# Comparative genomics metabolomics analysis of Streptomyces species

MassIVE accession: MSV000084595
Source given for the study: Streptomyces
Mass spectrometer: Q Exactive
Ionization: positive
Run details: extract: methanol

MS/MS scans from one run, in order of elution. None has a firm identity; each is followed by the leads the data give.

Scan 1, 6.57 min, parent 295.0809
295.0826 436 precursor
277.0703 489
259.0604 122 C14H11O5+ (2 H2O lost)
251.0920 125 C13H15O5+ (CO2 lost)
249.0755 103 C13H13O5+ (CH2O2 lost)
233.0806 520 C13H13O4+ (CH2O3 lost)
231.0651 999 C13H11O4+ (CH2O2 + H2O lost)
215.0712 97 C13H11O3+ (CH4O4 lost)
213.0553 146 C13H9O3+ (CH6O4 lost)
205.0500 191 C11H9O4+ (C3H6O3 lost)
203.0702 576 C12H11O3+ (C2H4O4 lost)
203.0348 99 C11H7O4+ (C3H8O3 lost)
191.0712 107 C11H11O3+
189.0550 262 C11H9O3+
187.0762 90 C12H11O2+
185.0595 195 C12H9O2+
177.0553 177 C10H9O3+
175.0761 119 C11H11O2+
175.0395 94 C10H7O3+
161.0603 121 C10H9O2+
159.0803 309 C11H11O+
159.0446 152 C10H7O2+
157.0648 262 C11H9O+
149.0606 108 C9H9O2+
147.0448 93 C9H7O2+
141.0705 103 C11H9+
139.0733 134
131.0860 116 C10H11+
131.0497 130 C9H7O+
129.0707 131 C10H9+
127.0734 108
117.0707 129 C9H9+
115.0549 100 C9H7+
105.0707 128 C8H9+
103.0550 104 C8H7+
91.0549 220 C7H7+
-> C14H15O7+; most likely C14H14O7 as [M+H]+. No structure assigned. Estimated probability 0.80.

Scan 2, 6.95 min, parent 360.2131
262.1285 44 C11H20NO6+ (C5H10N2 lost)
247.1283 76
244.1181 30
213.1598 362 C11H21N2O2+
185.1650 740 C10H21N2O+
148.0604 216 C5H10NO4+
130.0498 36
102.0554 26
86.0970 999 C5H12N+
84.0450 34
72.0815 557 C4H10N+
-> [M+H]+ of C16H29N3O6; a weak lead is Ile-Val-Glu, CCC(C)C(N)C(=O)NC(C(=O)NC(CCC(=O)O)C(=O)O)C(C)C or something close to it. Estimated probability 0.52.
Structure candidates for C16H29N3O6 [M+H]+, most likely first: Ile-Val-Glu, CCC(C)C(N)C(=O)NC(C(=O)NC(CCC(=O)O)C(=O)O)C(C)C (0.29); Leu-Val-Glu, CC(C)CC(N)C(=O)NC(C(=O)NC(CCC(=O)O)C(=O)O)C(C)C (0.06); Val-Ile-Glu, CCC(C)C(NC(=O)C(N)C(C)C)C(=O)NC(CCC(=O)O)C(=O)O (0.04); something else (0.61)

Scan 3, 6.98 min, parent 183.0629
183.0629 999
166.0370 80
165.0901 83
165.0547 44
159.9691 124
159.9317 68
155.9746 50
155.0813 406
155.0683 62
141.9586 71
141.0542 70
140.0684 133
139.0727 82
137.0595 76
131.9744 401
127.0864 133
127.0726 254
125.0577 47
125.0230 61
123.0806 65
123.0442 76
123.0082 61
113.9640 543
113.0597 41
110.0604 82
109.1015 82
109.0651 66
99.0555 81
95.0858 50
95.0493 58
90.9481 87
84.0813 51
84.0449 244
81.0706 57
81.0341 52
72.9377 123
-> Ion formula probably C7H12NaO4+. Another ion of the same compound would help confirm this.

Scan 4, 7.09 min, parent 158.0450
158.0449 86 precursor
126.0551 97
125.0027 47
116.0709 999
116.0345 142 C4H6NO3+ (C2H2O lost)
112.1125 21
112.0396 176 C5H6NO2+ (CH2O2 lost)
98.0605 797
97.0079 24
84.0450 93 C4H6NO+ (C2H2O3 lost)
70.0294 31
-> Composition C6H8NO4+; not identified further. Estimated probability 0.99.
Structure candidates, most likely first: 3-hydroxy-2-(2-oxopropanoylamino)propanoic acid, CC(=O)C(=O)NC(CO)C(=O)O as [M+H-H2O]+ (0.08); 2-(ethynylamino)butanedioic acid, C#CNC(CC(=O)O)C(=O)O as [M+H]+ (0.08); Clavam-2-carboxylate, O=C(O)C1CN2C(=O)CC2O1 as [M+H]+ (0.04); something else (0.80)

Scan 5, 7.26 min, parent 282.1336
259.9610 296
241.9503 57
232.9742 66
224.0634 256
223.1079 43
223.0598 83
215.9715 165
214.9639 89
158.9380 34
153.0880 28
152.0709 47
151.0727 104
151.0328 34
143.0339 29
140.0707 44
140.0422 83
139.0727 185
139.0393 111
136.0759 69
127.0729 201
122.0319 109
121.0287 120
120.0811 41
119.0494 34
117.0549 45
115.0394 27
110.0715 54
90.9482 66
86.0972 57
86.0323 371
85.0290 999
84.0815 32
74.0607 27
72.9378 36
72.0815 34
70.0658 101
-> C14H20NO5+; most likely C14H19NO5 as [M+H]+. No structure assigned. Some main peaks are unassigned, so the spectrum may be mixed.

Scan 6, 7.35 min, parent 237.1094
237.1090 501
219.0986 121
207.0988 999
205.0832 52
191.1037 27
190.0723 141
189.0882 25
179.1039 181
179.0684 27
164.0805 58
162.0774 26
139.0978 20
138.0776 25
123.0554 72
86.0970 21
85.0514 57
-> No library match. No formula scored well. Losses from the precursor: H2O to 219.0986, CH2O to 207.0988.

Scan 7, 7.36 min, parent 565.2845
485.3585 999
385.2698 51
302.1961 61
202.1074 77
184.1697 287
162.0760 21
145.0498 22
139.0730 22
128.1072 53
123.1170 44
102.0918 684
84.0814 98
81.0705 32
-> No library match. No formula scored well. By mass alone: 128.1072 C7H14NO+, 102.0918 C5H12NO+, 84.0814 C5H10N+.

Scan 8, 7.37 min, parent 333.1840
244.1375 25
233.1217 25
228.1789 115 C13H26NS+
227.1748 42
220.1369 34
217.1261 39
216.1234 28
207.0993 27
207.0630 21
202.0907 69 C9H16NO2S+
201.0871 64 C8H13N2O4+
200.1839 329
199.1806 119 C11H23N2O+
195.0989 42
174.0956 69 C8H16NOS+
173.0922 101 C7H13N2O3+
159.0649 40
155.0816 24
140.0706 42 C7H10NO2+
139.0726 89 C3H11N2O4+
136.0757 137 C8H10NO+
132.1022 30
129.1026 29
127.0729 122
120.0810 38
110.0718 29
103.0586 41
102.0554 116 C4H8NO2+
99.0446 24
91.0547 32
87.1002 388
86.0970 999 C5H12N+
84.0814 78 C5H10N+
84.0450 63 C4H6NO+
72.0815 66 C4H10N+
70.0659 101 C4H8N+
-> C15H29N2O4S+; most likely C15H28N2O4S as [M+H]+. No structure assigned. Likely class: Carboxylic acids and derivatives. Estimated probability 0.81.
